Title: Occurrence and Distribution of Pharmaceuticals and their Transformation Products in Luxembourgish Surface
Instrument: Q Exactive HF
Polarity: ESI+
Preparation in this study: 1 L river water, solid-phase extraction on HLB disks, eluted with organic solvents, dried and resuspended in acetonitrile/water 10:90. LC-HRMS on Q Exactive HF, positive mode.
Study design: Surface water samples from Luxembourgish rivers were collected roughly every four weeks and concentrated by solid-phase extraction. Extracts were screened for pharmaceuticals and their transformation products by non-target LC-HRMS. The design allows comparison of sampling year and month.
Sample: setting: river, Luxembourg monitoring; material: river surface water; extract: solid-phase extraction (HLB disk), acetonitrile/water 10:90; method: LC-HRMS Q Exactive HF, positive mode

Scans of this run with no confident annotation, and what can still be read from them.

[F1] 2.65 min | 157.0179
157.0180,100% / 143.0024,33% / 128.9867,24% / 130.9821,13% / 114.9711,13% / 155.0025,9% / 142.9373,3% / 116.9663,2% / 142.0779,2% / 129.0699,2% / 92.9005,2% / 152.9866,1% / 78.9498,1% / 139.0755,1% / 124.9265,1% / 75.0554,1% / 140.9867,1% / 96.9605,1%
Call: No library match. No confident formula. Mass differences fit C2H4 to 128.9867, C3H6 to 114.9711.

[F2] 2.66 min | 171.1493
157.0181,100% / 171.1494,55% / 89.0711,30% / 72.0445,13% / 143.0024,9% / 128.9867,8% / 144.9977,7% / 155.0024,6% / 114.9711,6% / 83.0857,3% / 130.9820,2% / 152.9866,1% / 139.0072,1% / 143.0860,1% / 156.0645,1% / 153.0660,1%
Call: Ion formula probably C9H19N2O+. Much of the strong signal is not assigned to this ion.

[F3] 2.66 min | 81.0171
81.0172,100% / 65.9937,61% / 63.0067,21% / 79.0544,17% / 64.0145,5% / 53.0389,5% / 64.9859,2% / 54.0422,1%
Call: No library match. No confident formula. Mass differences fit H2O to 63.0067.

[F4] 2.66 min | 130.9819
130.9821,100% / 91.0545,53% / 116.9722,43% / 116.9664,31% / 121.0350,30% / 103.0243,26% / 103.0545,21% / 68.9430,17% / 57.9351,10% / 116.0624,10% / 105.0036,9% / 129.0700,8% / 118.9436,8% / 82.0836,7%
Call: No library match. No confident formula.

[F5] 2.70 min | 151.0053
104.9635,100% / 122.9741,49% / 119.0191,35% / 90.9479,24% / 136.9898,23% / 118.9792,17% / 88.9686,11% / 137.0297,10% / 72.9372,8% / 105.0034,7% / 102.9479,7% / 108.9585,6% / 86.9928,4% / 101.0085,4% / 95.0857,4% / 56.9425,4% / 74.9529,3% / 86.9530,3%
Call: Reads as inorganic or metal-containing ion. Confidence 0.80.

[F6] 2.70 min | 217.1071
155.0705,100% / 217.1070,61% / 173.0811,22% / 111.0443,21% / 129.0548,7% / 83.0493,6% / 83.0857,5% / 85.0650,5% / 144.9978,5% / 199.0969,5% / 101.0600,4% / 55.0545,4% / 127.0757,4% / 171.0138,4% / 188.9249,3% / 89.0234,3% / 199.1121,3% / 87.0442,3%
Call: Likely formula C10H16O5 ([M+H]+, ion C10H17O5+). Confidence 0.81.
Structure candidates, most likely first: 0.21 Lactone G (AA-DEG), O=C1CCCCC(=O)OCCOCCO1 as [M+H]+; 0.06 bis(2-hydroxyethyl) hexanedioate, O=C(CCCCC(=O)OCCO)OCCO as [M+H-H2O]+; 0.73 not listed
Peak assignments: 217.1070: C10H17O5+ precursor; 199.0969: C10H15O4+; 173.0811: C8H13O4+; 155.0705: C8H11O3+; 129.0548: C6H9O3+; 111.0443: C6H7O2+; 85.0650: C5H9O+; 83.0857: C6H11+; 83.0493: C5H7O+

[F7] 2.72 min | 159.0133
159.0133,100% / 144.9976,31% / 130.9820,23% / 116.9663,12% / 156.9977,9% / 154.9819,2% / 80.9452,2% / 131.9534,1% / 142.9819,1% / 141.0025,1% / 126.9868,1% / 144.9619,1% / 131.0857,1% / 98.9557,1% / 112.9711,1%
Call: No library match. No confident formula. Mass differences fit C2H4 to 130.9820, C3H6 to 116.9663.

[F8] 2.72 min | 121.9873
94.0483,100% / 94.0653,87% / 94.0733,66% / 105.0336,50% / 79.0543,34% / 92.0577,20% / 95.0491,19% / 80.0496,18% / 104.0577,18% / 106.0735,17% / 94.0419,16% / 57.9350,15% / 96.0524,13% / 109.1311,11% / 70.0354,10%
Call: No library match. No confident formula.
